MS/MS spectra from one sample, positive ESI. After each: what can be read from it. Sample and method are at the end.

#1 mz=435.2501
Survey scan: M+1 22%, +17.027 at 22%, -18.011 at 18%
DOMINANT (> 50 %): m/z 337.247 [C17H38O4P+] 417.106
INTERMEDIATE (15–50 %): m/z 263.233
MINOR (≤ 15 %): m/z 416.354 245.192 155.086 173.081
Assignment: Probably LPA 18:2, C21H39O7P, as [M+H]+. This scan alone may not settle the call. (p = 0.71). RT = 34.8 min Collision energy 35.

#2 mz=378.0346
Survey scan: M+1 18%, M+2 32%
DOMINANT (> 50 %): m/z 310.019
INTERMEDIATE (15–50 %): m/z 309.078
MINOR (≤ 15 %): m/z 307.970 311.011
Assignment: Likely inorganic or metal-containing ion. This scan alone may not settle the call. (p = 0.78). RT = 34.8 min Collision energy 35.

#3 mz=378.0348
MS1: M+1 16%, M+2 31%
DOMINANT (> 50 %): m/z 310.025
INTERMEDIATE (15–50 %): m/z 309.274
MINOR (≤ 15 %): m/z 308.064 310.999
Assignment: Likely inorganic or metal-containing ion. This scan alone may not settle the call. (p = 0.78). RT = 34.8 min Collision energy 35.

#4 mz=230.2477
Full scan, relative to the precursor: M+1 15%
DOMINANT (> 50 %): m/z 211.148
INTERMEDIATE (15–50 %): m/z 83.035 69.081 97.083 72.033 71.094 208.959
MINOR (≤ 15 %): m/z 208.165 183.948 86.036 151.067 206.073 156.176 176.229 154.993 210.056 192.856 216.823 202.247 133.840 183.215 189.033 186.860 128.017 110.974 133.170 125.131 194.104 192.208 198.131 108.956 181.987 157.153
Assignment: Best ion formula, uncertain: C14H32NO+. Much of the strong signal is not assigned to this ion. RT = 34.9 min Collision energy 35.

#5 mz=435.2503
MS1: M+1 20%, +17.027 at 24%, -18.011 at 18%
DOMINANT (> 50 %): m/z 337.271 [C21H37O3+] 416.980
INTERMEDIATE (15–50 %): m/z 263.206
MINOR (≤ 15 %): m/z 155.081 173.054
Assignment: Probably LPA 18:2, C21H39O7P, as [M+H]+. This scan alone may not settle the call. (p = 0.71). RT = 34.9 min Collision energy 35.

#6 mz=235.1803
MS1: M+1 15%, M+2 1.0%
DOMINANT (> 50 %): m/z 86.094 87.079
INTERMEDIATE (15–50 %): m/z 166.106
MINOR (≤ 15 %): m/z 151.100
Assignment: Best ion formula, uncertain: C14H23N2O+. Much of the strong signal is not assigned to this ion. RT = 34.9 min Collision energy 35.

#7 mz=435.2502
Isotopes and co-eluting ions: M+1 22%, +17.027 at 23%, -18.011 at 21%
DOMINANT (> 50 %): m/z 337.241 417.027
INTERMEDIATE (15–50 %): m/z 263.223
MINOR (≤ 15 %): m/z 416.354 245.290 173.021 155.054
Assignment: Best ion formula, uncertain: C21H40O7P+. This scan alone may not settle the call. Much of the strong signal is not assigned to this ion. RT = 34.9 min Collision energy 35.

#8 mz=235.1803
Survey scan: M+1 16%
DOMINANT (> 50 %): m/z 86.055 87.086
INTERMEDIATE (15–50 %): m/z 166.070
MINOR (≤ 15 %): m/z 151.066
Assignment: Best ion formula, uncertain: C14H23N2O+. Much of the strong signal is not assigned to this ion. RT = 34.9 min Collision energy 35.

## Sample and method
Listed for the study as a whole: Jatropha curcas, blank sample
Acquired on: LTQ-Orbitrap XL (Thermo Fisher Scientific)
This injection: isolate: KDRI2022_SE15_JC0002; organism: Jatropha curcas; tissue: fruit; dev stage: stage 2
Data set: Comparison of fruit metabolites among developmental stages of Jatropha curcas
